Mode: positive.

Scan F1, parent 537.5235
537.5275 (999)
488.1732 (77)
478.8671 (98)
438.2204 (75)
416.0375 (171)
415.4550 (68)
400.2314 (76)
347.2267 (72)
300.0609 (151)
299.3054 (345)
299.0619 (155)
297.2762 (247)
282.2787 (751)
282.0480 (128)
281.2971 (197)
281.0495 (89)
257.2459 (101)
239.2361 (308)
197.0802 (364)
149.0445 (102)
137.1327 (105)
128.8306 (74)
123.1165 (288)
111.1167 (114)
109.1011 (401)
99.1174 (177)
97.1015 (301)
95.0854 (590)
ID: Small ions: 137.1327 C10H17+, 123.1165 C9H15+, 111.1167 C8H15+, 109.1011 C8H13+, 99.1174 C7H15+, 97.1015 C7H13+, 95.0854 C7H11+. RT = 68.6 min

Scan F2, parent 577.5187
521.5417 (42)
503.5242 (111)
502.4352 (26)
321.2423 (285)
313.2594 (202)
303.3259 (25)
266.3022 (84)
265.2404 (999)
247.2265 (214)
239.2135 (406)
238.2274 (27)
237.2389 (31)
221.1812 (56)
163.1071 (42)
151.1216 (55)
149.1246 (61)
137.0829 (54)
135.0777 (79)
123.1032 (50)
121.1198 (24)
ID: Composition C37H69O4+; not identified further. This scan alone may not settle the call. RT = 68.9 min

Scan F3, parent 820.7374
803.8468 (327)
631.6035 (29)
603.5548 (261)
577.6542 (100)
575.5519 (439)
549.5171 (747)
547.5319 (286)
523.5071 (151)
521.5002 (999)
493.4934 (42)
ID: Composition C51H98NO6+; not identified further. This scan alone may not settle the call. RT = 69.0 min

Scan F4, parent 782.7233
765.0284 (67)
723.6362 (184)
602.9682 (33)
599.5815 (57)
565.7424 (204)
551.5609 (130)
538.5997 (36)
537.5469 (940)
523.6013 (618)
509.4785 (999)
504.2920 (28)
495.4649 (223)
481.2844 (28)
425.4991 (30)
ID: Tentative composition C48H96NO6+. RT = 69.2 min

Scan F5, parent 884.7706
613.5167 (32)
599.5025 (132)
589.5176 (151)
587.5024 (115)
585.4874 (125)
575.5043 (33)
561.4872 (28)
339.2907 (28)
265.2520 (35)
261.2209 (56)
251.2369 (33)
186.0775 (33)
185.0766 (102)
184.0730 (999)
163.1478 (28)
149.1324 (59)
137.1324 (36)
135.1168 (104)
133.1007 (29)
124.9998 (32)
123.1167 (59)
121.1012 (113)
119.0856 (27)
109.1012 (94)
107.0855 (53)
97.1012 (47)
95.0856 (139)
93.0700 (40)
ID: Small ions: 149.1324 C11H17+, 135.1168 C10H15+, 123.1167 C9H15+, 121.1012 C9H13+, 109.1012 C8H13+, 107.0855 C8H11+, 95.0856 C7H11+. RT = 69.1 min

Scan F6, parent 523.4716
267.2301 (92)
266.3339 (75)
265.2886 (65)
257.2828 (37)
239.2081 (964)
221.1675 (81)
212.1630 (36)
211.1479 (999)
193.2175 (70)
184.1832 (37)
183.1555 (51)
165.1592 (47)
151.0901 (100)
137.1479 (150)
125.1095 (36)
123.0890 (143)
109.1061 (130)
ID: Composition C33H63O4+; not identified further. This scan alone may not settle the call. RT = 68.9 min

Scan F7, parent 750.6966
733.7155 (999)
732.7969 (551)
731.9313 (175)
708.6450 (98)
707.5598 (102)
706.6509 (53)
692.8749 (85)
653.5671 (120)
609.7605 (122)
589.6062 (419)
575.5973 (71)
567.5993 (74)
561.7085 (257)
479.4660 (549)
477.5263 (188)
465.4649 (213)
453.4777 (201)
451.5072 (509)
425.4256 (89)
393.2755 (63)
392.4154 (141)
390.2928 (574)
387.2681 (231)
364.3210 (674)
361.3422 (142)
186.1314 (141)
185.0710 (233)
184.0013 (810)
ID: Tentative composition C47H92NO5+. RT = 68.6 min

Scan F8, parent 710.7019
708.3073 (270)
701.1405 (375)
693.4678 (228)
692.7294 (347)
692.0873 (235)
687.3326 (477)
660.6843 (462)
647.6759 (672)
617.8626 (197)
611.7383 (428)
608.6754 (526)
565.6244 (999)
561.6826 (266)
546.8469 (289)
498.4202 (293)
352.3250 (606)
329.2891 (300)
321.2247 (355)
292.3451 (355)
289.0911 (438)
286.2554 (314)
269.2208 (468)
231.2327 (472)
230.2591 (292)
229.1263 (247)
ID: Tentative composition C45H92NO4+. This scan alone may not settle the call. RT = 68.8 min

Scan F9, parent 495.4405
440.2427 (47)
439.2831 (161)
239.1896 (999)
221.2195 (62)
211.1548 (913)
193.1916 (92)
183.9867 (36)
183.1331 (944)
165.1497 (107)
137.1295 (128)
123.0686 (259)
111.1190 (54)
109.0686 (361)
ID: Composition C31H59O4+; not identified further. This scan alone may not settle the call. RT = 68.9 min

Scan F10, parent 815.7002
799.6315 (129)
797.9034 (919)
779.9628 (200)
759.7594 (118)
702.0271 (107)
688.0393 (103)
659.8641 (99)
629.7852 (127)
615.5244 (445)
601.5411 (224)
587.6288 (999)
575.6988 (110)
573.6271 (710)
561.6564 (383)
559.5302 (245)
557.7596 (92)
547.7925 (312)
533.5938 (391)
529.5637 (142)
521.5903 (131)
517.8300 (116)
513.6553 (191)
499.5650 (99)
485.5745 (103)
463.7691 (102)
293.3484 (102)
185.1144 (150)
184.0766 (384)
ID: Tentative composition C47H96N2O6P+. RT = 68.7 min

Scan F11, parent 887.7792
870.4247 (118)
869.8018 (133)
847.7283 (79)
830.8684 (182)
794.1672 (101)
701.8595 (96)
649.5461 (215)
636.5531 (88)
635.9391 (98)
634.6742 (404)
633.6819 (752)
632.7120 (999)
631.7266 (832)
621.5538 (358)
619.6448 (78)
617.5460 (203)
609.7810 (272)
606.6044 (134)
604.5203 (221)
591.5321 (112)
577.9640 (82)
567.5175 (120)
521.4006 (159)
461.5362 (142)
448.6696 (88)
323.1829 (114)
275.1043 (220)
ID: Tentative composition C55H103N2O6+. This ion alone may not settle the call. RT = 69.1 min

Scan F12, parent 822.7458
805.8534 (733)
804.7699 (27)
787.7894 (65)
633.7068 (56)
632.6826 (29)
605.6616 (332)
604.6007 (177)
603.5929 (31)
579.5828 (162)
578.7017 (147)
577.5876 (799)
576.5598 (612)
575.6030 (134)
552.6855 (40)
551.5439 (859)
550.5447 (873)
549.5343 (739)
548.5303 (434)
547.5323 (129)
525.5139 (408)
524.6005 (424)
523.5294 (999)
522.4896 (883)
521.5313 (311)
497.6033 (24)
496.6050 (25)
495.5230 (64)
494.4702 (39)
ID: Composition C51H98NO6+; not identified further. What was isolated is the M+2 isotope of that ion. RT = 69.1 min

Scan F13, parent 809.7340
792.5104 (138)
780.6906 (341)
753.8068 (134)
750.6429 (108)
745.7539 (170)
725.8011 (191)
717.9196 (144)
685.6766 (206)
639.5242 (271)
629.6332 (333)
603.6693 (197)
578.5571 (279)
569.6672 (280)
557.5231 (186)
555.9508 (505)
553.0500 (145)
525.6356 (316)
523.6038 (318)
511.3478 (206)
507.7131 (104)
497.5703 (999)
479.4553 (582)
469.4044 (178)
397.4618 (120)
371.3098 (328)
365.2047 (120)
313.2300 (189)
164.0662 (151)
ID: Tentative composition C49H97N2O6+. This ion alone may not settle the call. RT = 69.0 min

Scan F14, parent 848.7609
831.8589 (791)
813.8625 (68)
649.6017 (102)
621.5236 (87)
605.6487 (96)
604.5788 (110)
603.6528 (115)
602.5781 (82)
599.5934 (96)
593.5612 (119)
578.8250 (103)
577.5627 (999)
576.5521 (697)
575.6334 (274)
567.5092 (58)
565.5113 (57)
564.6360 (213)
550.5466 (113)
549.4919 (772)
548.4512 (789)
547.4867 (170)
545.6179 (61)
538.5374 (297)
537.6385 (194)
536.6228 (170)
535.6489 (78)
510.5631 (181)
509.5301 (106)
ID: Tentative composition C53H100NO6+. What was isolated is the M+2 isotope of that ion. RT = 69.0 min

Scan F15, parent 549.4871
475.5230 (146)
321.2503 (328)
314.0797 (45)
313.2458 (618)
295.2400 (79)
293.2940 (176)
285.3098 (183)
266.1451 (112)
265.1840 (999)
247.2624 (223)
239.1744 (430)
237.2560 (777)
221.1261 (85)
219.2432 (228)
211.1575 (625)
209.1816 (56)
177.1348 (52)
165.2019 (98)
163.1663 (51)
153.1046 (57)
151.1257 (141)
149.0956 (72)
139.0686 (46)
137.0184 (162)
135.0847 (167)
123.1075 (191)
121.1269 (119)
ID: Tentative composition C35H65O4+. This scan alone may not settle the call. RT = 69.0 min

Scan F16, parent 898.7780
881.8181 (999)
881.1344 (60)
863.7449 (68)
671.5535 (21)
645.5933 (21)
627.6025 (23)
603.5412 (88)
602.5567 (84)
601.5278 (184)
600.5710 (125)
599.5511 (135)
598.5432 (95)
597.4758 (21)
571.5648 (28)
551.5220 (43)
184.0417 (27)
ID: Tentative composition C57H102NO6+. What was isolated is the M+2 isotope of that ion. RT = 68.7 min

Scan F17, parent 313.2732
313.2726 (999) (C19H37O3+ precursor)
257.2471 (256) (C16H33O2+)
239.2366 (51) (C16H31O+)
221.2263 (22)
219.2084 (24)
187.1688 (25)
181.1558 (21)
165.1642 (21)
163.1481 (26)
159.1384 (18)
151.1475 (22)
139.1113 (25)
137.1323 (68) (C10H17+)
135.1181 (33)
125.0956 (22)
123.1167 (200) (C9H15+)
121.1014 (46) (C9H13+)
117.0909 (50) (C6H13O2+)
111.1170 (52) (C8H15+)
111.0436 (30) (C6H7O2+)
109.1013 (485) (C8H13+)
107.0861 (23)
103.0754 (128) (C5H11O2+)
101.0603 (24)
97.1013 (238) (C7H13+)
95.0857 (710) (C7H11+)
93.0697 (26)
91.0542 (52) (C7H7+)
ID: Probably MG 16:0, C19H38O4, as [M+H-H2O]+. RT = 68.8 min

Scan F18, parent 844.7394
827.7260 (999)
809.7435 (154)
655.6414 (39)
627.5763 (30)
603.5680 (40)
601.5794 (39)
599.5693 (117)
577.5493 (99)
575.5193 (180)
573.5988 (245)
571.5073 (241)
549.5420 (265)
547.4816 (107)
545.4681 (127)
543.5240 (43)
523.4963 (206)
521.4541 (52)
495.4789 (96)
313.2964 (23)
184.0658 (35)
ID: Tentative composition C53H98NO6+. RT = 68.7 min

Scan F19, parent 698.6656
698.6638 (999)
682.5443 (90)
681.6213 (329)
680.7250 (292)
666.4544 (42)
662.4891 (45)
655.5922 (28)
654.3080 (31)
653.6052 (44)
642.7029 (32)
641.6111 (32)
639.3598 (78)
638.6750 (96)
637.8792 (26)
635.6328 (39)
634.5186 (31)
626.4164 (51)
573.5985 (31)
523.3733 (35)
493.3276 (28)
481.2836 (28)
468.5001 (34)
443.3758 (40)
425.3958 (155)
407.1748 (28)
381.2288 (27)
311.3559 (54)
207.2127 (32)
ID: Tentative composition C43H88NO5+. RT = 68.5 min

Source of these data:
Species: Homo sapiens
MS platform: LTQ Orbitrap Velos
Preparation in this study: MPLEx chloroform/methanol extraction of cell monolayers; lipid (organic) phase analysed by LC-MS/MS on an LTQ Orbitrap Velos, positive mode, C18 (HSST3) column.
Material: cultured lung cells, lipid extract
Strain: Calu-3
Method: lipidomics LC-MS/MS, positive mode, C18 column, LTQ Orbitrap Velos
Time: 12 h
Extract: MPLEx chloroform/methanol, organic phase (lipids)
Treatment: pandemic H1N1 influenza virus (Cal04)
Data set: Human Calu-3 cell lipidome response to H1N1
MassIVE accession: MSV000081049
